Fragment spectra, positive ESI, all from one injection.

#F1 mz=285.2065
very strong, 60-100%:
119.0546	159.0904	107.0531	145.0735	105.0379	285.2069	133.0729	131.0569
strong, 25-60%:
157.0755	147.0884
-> Small ions: 157.0755 C10H9N2+. Retention 299 s.

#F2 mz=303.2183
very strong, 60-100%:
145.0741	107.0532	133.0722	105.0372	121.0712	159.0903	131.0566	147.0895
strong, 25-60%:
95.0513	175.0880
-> Unassigned. Retention 302 s.

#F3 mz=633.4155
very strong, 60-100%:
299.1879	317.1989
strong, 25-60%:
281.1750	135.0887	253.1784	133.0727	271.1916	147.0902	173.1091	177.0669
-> The ion is C40H57O6+. This ion alone may not settle the call. Some main peaks are unassigned, so the spectrum may be mixed. Retention 293 s.

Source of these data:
Species: Sarcophyton trocheliophorum
Mass spectrometer: maXis
Study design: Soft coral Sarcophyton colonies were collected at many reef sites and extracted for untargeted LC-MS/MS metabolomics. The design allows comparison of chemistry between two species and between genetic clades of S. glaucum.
Sample metadata: extract: dichloromethane-methanol (1:1); method: C18 reverse phase, ESI positive, maXis; material: soft coral tissue, dried; latitude and longitude as deposited: 7.08 N, 134.26 E
Dataset: Sarcophyton coral samples from Palau
